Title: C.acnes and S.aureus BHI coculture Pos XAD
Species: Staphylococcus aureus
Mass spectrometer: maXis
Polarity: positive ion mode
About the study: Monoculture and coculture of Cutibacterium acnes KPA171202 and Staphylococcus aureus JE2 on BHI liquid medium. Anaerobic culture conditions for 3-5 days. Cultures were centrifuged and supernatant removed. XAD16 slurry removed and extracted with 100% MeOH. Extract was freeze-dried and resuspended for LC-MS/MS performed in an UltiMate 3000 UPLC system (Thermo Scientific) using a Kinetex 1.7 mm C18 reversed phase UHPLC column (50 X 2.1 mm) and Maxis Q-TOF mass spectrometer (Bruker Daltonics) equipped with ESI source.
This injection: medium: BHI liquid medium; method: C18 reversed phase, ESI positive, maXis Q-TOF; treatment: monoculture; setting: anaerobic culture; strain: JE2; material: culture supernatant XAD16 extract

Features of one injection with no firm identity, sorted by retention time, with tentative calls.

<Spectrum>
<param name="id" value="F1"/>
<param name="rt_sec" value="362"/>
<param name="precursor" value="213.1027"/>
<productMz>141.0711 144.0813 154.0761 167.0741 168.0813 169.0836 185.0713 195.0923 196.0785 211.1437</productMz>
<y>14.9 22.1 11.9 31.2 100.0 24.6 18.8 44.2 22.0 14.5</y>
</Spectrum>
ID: Best ion formula, uncertain: C13H13N2O+. The call may need more than this one scan.

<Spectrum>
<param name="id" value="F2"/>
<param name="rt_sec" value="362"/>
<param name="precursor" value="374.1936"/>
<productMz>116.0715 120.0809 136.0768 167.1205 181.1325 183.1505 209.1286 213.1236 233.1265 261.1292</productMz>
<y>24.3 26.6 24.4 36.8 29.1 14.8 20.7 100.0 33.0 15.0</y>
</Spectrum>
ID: By mass alone: 120.0809 C8H10N+. Possible markers: 120.0809 (phenylalanine immonium). No confident formula. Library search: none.

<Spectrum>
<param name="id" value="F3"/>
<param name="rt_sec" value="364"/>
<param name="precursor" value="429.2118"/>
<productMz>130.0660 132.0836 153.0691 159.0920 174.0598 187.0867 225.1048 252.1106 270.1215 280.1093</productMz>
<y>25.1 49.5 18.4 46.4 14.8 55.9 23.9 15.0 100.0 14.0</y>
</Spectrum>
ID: C22H29N4O5+; most likely C22H28N4O5 as [M+H]+. No structure assigned.
Peak formulas, by exact mass: 153.0691: C12H9+; 159.0920: C10H11N2+; 187.0867: C11H11N2O+; 252.1106: C12H16N2O4+•; 270.1215: C15H16N3O2+; 280.1093: C18H16O3+•
Ranked candidates for C22H28N4O5 [M+H]+: CC(C)CC(NC(=O)C(Cc1c[nH]c2ccccc12)NC(=O)C1CCC(=O)N1)C(=O)O (in silico) 0.08; CCC(C)C(NC(=O)C(Cc1c[nH]c2ccccc12)NC(=O)C1CCC(=O)N1)C(=O)O (in silico) 0.04; other 0.88

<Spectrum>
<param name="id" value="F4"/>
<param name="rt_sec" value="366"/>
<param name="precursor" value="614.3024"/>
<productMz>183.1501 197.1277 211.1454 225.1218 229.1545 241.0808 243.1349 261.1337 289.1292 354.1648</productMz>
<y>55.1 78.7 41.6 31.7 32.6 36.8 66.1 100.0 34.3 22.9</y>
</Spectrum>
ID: Best ion formula, uncertain: C27H44N5O11+. This scan alone may not settle the call.
Peak formulas, by exact mass: 197.1277: C10H17N2O2+; 225.1218: C11H17N2O3+; 229.1545: C11H21N2O3+; 241.0808: C10H13N2O5+; 243.1349: C14H17N3O+•; 289.1292: C14H17N4O3+; 354.1648: C16H24N3O6+

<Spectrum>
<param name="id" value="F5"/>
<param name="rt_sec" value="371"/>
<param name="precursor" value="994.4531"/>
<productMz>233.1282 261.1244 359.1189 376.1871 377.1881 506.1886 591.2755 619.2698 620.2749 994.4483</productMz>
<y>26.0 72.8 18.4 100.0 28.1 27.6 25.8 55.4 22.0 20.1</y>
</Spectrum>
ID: Best ion formula, uncertain: C47H64N9O15+.
Peak formulas, by exact mass: 233.1282: C13H17N2O2+; 994.4483: precursor

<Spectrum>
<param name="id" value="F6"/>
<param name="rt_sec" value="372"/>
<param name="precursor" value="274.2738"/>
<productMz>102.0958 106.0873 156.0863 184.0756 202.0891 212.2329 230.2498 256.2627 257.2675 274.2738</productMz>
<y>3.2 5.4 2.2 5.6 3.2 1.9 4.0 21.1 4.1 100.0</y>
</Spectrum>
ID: Best ion formula, uncertain: C16H36NO2+. This scan alone may not settle the call.

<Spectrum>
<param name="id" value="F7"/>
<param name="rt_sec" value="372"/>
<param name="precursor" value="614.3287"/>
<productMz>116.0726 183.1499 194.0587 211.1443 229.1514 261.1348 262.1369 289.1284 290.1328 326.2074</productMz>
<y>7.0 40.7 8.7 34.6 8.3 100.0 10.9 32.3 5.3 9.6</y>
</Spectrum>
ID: Best ion formula, uncertain: C30H44N7O7+.
Peak formulas, by exact mass: 194.0587: C13H8NO+; 211.1443: C11H19N2O2+; 261.1348: C13H17N4O2+

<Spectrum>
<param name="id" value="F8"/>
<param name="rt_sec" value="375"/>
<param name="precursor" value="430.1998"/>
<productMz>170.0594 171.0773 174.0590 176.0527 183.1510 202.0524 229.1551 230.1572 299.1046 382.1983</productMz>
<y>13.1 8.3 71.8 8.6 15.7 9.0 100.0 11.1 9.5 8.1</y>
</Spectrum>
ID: Best ion formula, uncertain: C19H32N3O6S+. Likely class: Carboxylic acids and derivatives.
Peak formulas, by exact mass: 176.0527: C10H10NS+; 202.0524: C8H12NO3S+; 229.1551: C11H21N2O3+; 299.1046: C13H19N2O4S+

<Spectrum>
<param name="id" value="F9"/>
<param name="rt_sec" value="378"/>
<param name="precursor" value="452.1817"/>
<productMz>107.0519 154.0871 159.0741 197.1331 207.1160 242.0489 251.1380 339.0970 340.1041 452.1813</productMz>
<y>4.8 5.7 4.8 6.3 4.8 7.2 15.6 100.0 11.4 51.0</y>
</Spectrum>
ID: C19H31N3NaO6S+; most likely C19H31N3O6S as [M+Na]+. No structure assigned. Likely class: Carboxylic acids and derivatives. This scan alone may not settle the call.
Peak formulas, by exact mass: 107.0519: C4H11OS+; 159.0741: C4H12N2NaO3+; 242.0489: C10H12NO4S+; 251.1380: C13H19N2O3+; 339.0970: C13H20N2NaO5S+; 340.1041: C13H21N2NaO5S+•; 452.1813: precursor

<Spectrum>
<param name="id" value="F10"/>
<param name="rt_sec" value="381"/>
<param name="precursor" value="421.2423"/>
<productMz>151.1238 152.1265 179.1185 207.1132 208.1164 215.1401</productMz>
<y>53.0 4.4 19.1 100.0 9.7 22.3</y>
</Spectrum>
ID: C21H33N4O5+; most likely C21H32N4O5 as [M+H]+. No structure assigned. Likely class: Carboxylic acids and derivatives.
Peak formulas, by exact mass: 207.1132: C11H15N2O2+; 215.1401: C13H17N3+•

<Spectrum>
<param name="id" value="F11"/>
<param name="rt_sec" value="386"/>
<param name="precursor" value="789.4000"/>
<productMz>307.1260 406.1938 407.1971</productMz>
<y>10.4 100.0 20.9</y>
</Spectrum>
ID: Best ion formula, uncertain: C36H58N6NaO12+.

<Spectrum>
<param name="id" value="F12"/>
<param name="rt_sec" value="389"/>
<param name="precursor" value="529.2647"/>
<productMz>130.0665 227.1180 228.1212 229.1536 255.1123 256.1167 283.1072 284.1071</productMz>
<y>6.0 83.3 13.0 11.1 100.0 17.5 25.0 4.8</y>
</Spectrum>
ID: Best ion formula, uncertain: C27H37N4O7+. Another ion of the same compound would help confirm this.
Peak formulas, by exact mass: 227.1180: C14H15N2O+; 229.1536: C11H21N2O3+; 255.1123: C15H15N2O2+; 283.1072: C16H15N2O3+; 284.1071: C20H14NO+

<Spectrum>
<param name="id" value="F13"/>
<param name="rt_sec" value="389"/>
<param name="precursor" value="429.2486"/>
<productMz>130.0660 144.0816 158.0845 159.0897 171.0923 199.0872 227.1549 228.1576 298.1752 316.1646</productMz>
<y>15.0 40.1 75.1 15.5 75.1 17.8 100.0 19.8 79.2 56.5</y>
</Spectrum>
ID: Best ion formula, uncertain: C23H33N4O4+. This scan alone may not settle the call.

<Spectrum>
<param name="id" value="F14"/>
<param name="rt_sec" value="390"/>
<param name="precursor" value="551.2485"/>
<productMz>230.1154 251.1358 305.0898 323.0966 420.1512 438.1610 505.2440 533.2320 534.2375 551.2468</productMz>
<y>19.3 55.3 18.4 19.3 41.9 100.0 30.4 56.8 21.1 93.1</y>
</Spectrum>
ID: Neutral losses: CH2O2 to 505.2440. No confident formula. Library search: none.

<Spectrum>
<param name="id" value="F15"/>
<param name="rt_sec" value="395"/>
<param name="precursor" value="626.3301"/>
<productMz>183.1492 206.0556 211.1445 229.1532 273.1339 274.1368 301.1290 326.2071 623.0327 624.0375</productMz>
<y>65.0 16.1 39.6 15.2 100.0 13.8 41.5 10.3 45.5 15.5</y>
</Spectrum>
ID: C31H44N7O7+; most likely C31H43N7O7 as [M+H]+. No structure assigned.
Peak formulas, by exact mass: 183.1492: C10H19N2O+; 206.0556: C9H8N3O3+; 211.1445: C11H19N2O2+; 229.1532: C11H21N2O3+

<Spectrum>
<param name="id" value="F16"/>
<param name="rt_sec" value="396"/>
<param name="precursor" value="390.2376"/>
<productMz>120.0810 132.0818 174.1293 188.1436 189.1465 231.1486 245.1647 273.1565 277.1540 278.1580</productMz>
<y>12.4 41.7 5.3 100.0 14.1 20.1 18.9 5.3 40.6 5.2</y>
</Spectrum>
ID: Best ion formula, uncertain: C21H32N3O4+.
Peak formulas, by exact mass: 120.0810: C8H10N+; 188.1436: C13H18N+; 231.1486: C14H19N2O+; 245.1647: C15H21N2O+; 277.1540: C15H21N2O3+

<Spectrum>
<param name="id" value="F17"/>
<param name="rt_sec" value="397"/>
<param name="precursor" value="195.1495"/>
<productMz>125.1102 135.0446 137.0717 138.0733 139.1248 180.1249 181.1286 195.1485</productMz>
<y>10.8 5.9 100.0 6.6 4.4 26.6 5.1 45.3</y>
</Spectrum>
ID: Composition C11H19N2O+; not identified further. This scan alone may not settle the call.

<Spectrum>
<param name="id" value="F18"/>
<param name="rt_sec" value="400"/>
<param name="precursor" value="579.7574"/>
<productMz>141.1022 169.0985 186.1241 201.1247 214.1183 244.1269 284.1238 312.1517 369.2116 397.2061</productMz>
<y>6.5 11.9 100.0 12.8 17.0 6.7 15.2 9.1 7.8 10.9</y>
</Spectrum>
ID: By mass alone: 141.1022 C7H13N2O+. No confident formula. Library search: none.

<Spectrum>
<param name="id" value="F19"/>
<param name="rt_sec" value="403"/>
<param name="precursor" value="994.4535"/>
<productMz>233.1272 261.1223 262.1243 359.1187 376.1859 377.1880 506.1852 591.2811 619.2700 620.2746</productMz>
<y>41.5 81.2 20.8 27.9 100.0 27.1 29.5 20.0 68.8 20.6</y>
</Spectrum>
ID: Best ion formula, uncertain: C47H64N9O15+.
Peak formulas, by exact mass: 233.1272: C13H17N2O2+; 261.1223: C14H17N2O3+

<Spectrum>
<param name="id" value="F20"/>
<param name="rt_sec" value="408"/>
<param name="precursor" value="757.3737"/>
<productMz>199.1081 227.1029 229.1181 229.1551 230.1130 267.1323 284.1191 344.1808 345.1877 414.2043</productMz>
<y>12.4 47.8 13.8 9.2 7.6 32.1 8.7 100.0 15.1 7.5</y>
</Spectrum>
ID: Best ion formula, uncertain: C37H53N6O11+.
Peak formulas, by exact mass: 199.1081: C9H15N2O3+; 229.1551: C11H21N2O3+; 230.1130: C9H16N3O4+; 267.1323: C13H19N2O4+; 284.1191: C7H18N5O7+; 344.1808: C15H26N3O6+

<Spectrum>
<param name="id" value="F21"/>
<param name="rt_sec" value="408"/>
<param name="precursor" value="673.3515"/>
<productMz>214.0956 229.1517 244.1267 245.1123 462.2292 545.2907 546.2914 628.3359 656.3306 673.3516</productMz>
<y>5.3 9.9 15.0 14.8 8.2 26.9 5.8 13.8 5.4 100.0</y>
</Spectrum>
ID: C31H50N6NaO9+; most likely C31H50N6O9 as [M+Na]+. No structure assigned. This scan alone may not settle the call.
Peak formulas, by exact mass: 229.1517: C9H22N2NaO3+; 244.1267: C8H19N3NaO4+; 462.2292: C20H33N5NaO6+; 673.3516: precursor

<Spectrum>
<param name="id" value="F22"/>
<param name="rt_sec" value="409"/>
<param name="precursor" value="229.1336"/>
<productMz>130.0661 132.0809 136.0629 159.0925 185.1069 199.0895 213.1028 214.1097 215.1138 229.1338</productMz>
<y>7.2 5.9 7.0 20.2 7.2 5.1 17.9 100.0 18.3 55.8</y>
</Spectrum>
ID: Likely Aureusimine B, CC(C)c1ncc(Cc2ccccc2)[nH]c1=O (C14H16N2O, [M+H]+). Likely class: Diazines.
Peak formulas, by exact mass: 132.0809: C9H10N+ (C5H7NO lost); 185.1069: C12H13N2+ (C2H4O lost); 213.1028: C13H13N2O+ (CH4 lost); 214.1097: C13H14N2O+•; 229.1338: precursor
Ranked candidates for C14H16N2O [M+H]+: Aureusimine B, CC(C)c1ncc(Cc2ccccc2)[nH]c1=O 0.72; other 0.28

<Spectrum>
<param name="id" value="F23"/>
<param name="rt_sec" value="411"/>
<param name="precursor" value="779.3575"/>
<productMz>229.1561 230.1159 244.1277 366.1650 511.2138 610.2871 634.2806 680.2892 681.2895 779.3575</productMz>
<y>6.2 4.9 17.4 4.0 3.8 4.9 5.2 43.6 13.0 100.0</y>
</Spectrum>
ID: Best ion formula, uncertain: C37H52N6NaO11+. Another ion of the same compound would help confirm this.
Peak formulas, by exact mass: 229.1561: C14H22NaO+; 244.1277: C10H18N3O4+; 634.2806: C31H41N5NaO8+; 779.3575: precursor

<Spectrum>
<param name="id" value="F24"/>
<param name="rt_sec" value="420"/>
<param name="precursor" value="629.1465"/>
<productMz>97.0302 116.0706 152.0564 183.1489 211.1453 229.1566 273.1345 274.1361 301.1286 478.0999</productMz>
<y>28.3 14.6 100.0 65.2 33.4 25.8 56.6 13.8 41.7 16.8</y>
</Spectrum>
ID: Best ion formula, uncertain: C20H26N10O12P+. This scan alone may not settle the call.
Peak formulas, by exact mass: 116.0706: C5H10NO2+; 152.0564: C5H6N5O+; 183.1489: C10H19N2O+
Ranked candidates for C20H25N10O12P [M+H]+: Nc1nc2c(ncn2C2OC(COP(=O)(O)OC3C(CO)OC(n4cnc5c(=O)[nH]c(N)nc54)C3O)C(O)C2O)c(=O)[nH]1 0.19; Nc1nc2c(ncn2C2OC(COP(=O)(O)OCC3OC(n4cnc5c(=O)[nH]c(N)nc54)C(O)C3O)C(O)C2O)c(=O)[nH]1 0.14; Nc1nc2c(ncn2C2OC(COP(=O)(O)OC3C(O)C(CO)OC3n3cnc4c(=O)[nH]c(N)nc43)C(O)C2O)c(=O)[nH]1 0.07; other 0.60

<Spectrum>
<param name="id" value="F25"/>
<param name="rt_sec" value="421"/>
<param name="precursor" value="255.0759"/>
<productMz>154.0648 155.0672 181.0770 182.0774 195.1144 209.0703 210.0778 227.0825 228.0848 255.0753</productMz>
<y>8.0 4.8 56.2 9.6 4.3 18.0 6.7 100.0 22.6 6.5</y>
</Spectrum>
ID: Best ion formula, uncertain: C14H11N2O3+. The call may need more than this one scan.

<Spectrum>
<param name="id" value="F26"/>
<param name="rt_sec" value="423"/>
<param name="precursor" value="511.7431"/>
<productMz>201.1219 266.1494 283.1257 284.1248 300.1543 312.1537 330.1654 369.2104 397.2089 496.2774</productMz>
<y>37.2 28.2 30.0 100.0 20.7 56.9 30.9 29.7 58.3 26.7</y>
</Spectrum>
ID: No confident formula. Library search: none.

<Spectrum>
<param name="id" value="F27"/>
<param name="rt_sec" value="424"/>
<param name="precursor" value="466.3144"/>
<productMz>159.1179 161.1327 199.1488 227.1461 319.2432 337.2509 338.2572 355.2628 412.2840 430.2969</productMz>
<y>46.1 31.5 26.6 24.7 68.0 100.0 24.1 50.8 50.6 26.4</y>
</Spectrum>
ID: glycohyocholic acid, CC(CCC(=O)NCC(=O)O)C1CCC2C3C(O)C(O)C4CC(O)CCC4(C)C3CCC12C or a close isomer (C26H43NO6, [M+H]+).

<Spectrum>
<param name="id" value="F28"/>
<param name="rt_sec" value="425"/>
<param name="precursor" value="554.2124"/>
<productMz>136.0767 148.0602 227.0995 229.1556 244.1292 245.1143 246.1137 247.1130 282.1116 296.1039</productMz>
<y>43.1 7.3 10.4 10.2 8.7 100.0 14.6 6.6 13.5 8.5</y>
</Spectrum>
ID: Best ion formula, uncertain: C28H32N3O9+. This scan alone may not settle the call.
Peak formulas, by exact mass: 148.0602: C5H10NO4+; 229.1556: C14H19N3+•; 244.1292: C10H18N3O4+; 245.1143: C13H15N3O2+•; 246.1137: C17H14N2+•; 282.1116: C17H16NO3+

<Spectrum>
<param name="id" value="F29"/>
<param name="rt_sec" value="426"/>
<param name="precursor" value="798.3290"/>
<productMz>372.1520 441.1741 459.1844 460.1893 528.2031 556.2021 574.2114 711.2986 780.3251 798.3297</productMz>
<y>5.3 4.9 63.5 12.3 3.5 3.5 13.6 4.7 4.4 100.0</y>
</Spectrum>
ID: C35H49N7NaO13+; most likely C35H49N7O13 as [M+Na]+. No structure assigned. Likely class: Polypeptides. Another ion of the same compound would help confirm this.
Peak formulas, by exact mass: 711.2986: C34H43N6O11+ (CH6NNaO2 lost); 798.3297: precursor

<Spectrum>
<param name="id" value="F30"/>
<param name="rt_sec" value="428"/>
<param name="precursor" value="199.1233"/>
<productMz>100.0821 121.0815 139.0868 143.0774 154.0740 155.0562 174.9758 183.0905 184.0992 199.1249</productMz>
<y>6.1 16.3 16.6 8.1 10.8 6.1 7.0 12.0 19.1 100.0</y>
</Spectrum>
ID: No confident formula. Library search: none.

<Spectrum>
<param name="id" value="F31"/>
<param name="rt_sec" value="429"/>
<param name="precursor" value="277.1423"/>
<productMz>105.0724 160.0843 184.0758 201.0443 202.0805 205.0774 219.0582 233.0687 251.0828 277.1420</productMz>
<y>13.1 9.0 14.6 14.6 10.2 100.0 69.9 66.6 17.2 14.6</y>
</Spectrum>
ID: Best ion formula, uncertain: C14H22NaO4+. Another ion of the same compound would help confirm this. Some main peaks are unassigned, so the spectrum may be mixed.

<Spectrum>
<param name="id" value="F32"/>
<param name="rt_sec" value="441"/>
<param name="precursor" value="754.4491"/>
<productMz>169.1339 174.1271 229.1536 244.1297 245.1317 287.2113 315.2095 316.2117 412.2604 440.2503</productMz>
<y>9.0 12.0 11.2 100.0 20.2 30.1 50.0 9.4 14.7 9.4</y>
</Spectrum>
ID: By mass alone: 174.1271 C12H16N+, 169.1339 C9H17N2O+. No confident formula. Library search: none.

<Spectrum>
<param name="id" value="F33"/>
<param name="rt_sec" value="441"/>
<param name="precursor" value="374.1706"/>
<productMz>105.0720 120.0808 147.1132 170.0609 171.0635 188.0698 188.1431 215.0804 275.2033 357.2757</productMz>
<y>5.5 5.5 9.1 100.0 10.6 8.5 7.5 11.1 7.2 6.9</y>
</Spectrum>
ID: By mass alone: 120.0808 C8H10N+. No confident formula. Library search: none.

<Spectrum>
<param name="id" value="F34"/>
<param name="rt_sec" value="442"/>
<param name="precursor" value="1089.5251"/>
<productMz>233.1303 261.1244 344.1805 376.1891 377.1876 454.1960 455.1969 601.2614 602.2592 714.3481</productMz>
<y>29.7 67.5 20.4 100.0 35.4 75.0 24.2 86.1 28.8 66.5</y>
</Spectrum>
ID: No confident formula. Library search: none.
